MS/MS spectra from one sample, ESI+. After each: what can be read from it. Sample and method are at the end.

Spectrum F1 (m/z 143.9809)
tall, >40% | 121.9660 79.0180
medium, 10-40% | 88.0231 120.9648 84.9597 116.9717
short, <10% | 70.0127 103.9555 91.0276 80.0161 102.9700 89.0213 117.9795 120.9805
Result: Reads as inorganic or metal-containing ion. Estimated probability 0.80. Observed at 11.7 min.

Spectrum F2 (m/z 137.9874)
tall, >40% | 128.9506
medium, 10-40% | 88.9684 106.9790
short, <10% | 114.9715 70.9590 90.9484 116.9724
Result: Reads as inorganic or metal-containing ion. Estimated probability 0.80. Observed at 12.1 min.

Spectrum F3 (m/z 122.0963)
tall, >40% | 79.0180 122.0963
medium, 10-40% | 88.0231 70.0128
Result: Best ion formula, uncertain: C8H12N+. Much of the strong signal is not assigned to this ion. Observed at 12.0 min.

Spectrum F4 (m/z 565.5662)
tall, >40% | 282.2791 [C18H36NO+] 310.3100 [C20H40NO+]
medium, 10-40% | 309.3265 [C20H41N2+] 281.2953 [C18H37N2+] 299.3051 [C18H39N2O+] 327.3364 [C20H43N2O+] 565.5668 [C36H73N2O2+ precursor]
short, <10% | 477.4229 365.6837 151.9083 317.7752
Result: Tentatively N-[2-(hexadecanoylamino)ethyl]octadecanamide, CCCCCCCCCCCCCCCCCC(=O)NCCNC(=O)CCCCCCCCCCCCCCC or a related isomer (C36H72N2O2, [M+H]+). Likely class: Fatty Acyls. Estimated probability 0.56. Observed at 13.0 min.
Structure candidates for C36H72N2O2 [M+H]+, most likely first: 0.56 N-[2-(hexadecanoylamino)ethyl]octadecanamide, CCCCCCCCCCCCCCCCCC(=O)NCCNC(=O)CCCCCCCCCCCCCCC; 0.44 not listed

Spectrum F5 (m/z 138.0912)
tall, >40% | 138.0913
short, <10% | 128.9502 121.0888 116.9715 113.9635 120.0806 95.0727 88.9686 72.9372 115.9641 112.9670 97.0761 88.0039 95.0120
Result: Ion C8H12NO+, likely [M+H]+ of C8H11NO; structure open. Observed at 13.0 min.

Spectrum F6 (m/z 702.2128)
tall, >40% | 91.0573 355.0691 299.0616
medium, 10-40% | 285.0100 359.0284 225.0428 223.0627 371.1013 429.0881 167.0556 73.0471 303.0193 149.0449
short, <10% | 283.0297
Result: Reads as siloxane background ion. Estimated probability 0.95. Observed at 14.0 min.

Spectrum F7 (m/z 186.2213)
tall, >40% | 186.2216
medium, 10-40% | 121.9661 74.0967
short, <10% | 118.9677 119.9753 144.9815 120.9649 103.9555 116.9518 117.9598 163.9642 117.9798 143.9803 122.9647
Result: Best ion formula, uncertain: C12H28N+. Observed at 13.4 min.

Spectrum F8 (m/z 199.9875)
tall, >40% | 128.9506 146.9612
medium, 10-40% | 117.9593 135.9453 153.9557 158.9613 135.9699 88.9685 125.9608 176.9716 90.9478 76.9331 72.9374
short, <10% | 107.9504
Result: Reads as inorganic or metal-containing ion. Estimated probability 0.80. Observed at 11.8 min.

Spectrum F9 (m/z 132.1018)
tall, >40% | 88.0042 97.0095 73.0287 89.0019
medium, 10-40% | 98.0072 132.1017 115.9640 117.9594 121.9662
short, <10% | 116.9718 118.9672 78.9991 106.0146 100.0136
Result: Ion formula C6H14NO2+; adduct and structure open. Much of the strong signal is not assigned to this ion. Observed at 14.4 min.

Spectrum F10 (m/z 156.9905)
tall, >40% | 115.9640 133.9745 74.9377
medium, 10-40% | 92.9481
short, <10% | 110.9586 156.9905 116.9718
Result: Reads as inorganic or metal-containing ion. Estimated probability 0.80. Observed at 12.3 min.

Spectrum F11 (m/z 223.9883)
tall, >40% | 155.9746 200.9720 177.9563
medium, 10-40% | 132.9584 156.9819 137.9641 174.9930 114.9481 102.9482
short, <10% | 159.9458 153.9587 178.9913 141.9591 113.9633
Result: Reads as inorganic or metal-containing ion. Estimated probability 0.80. Observed at 12.8 min.

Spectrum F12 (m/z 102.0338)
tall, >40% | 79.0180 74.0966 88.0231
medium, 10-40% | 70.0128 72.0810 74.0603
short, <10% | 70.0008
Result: Unassigned. Observed at 12.8 min.

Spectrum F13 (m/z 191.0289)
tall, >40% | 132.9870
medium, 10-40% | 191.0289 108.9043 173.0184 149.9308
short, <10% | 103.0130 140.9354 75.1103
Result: Reads as inorganic or metal-containing ion. Estimated probability 0.80. Observed at 14.3 min.

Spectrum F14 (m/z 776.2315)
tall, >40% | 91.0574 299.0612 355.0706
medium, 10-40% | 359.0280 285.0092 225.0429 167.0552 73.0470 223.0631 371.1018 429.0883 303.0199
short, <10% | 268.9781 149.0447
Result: Reads as siloxane background ion. Estimated probability 0.95. Observed at 14.4 min.

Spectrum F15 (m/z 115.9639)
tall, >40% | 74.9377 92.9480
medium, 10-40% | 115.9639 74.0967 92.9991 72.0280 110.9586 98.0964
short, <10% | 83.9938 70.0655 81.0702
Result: Unassigned. Observed at 12.2 min.

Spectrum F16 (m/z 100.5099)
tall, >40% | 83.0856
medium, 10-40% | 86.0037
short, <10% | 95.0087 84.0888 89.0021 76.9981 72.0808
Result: Not annotated. Observed at 11.6 min.

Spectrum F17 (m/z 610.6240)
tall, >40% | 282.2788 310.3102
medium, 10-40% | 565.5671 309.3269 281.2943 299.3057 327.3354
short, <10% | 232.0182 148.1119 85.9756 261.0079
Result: Candidate ion formulas, none certain: C38H80N3O2+ (score 0.80, explains 80%). If right, neutral C38H79N3O2, [M+H]+. Assuming C38H80N3O2+: fragment formulas: 565.5671 C36H73N2O2+, 310.3102 C20H40NO+, 309.3269 C20H41N2+, 299.3057 C18H39N2O+, 282.2788 C18H36NO+, 281.2943 C18H37N2+, 148.1119 C10H14N+. Losses from the precursor: C2H7N to 565.5671. Observed at 13.2 min.

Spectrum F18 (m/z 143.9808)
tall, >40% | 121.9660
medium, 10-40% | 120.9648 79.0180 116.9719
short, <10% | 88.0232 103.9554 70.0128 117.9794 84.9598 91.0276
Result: Reads as inorganic or metal-containing ion. Estimated probability 0.80. Observed at 12.3 min.

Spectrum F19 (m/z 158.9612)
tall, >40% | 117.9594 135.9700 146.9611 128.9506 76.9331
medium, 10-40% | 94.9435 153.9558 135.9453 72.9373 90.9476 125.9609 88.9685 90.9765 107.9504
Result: Reads as inorganic or metal-containing ion. Estimated probability 0.80. Observed at 11.5 min.

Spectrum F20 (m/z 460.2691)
tall, >40% | 119.0854
medium, 10-40% | 135.0803 107.0853
short, <10% | 415.2096 123.0806 396.3531 387.3561 120.0881 255.1213 76.9592 83.0852
Result: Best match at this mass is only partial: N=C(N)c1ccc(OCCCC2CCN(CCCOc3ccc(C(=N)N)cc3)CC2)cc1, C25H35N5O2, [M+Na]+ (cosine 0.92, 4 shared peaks). Observed at 13.7 min.

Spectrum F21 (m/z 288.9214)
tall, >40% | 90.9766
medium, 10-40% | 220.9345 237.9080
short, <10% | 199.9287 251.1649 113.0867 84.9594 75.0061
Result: Reads as inorganic or metal-containing ion. Estimated probability 0.80. Observed at 11.7 min.

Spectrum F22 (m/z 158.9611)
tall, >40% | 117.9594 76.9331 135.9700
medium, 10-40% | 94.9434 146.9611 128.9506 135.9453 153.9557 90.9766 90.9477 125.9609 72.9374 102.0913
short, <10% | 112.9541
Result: Reads as inorganic or metal-containing ion. Estimated probability 0.80. Observed at 12.1 min.

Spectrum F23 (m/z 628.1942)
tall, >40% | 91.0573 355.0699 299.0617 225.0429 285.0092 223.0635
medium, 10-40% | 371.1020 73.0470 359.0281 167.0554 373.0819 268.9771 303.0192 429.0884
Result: Reads as siloxane background ion. Estimated probability 0.95. Observed at 13.5 min.

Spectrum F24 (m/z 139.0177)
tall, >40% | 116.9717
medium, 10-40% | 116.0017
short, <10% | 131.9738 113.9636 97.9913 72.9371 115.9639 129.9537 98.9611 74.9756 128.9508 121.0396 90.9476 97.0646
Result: Reads as inorganic or metal-containing ion. Estimated probability 0.80. Observed at 12.0 min.

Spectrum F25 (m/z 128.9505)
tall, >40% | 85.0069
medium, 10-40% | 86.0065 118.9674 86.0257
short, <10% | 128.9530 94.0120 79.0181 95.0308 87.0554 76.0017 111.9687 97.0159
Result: No confident match or formula. Observed at 12.1 min.

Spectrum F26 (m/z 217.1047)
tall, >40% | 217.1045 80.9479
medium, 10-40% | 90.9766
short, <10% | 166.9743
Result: Reads as inorganic or metal-containing ion. This scan alone may not settle the call. Estimated probability 0.78. Observed at 13.3 min.

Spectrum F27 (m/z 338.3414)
tall, >40% | 338.3414 [C22H44NO+ precursor] 83.0855 [C6H11+] 97.1011 [C7H13+] 95.0853 [C7H11+]
medium, 10-40% | 321.3152 [C22H41O+ loss of NH3] 81.0700 [C6H9+] 303.3044 [C22H39+ loss of H2O + NH3] 111.1168 [C8H15+] 71.0857 [C5H11+] 109.1013 [C8H13+] 135.1166 [C10H15+] 93.0698 [C7H9+] 121.1010 [C9H13+] 85.1012 [C6H13+]
Result: Ion C22H44NO+, likely [M+H]+ of C22H43NO; structure open. Likely class: Fatty Acyls. Estimated probability 0.96. Observed at 12.8 min.

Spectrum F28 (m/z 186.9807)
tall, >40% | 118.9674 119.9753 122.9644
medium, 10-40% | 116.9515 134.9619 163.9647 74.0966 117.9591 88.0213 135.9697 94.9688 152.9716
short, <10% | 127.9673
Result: Reads as inorganic or metal-containing ion. Estimated probability 0.80. Observed at 13.2 min.

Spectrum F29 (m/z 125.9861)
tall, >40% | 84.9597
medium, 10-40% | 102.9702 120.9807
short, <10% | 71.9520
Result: Likely calcium adduct ion: CaC3H4NO2+. Estimated probability 0.65. Observed at 12.1 min.

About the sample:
MS platform: Q Exactive
Material: leucinostatin A and B authentic standard
Run type: standard
Project: Fungal symbiont annotation validation
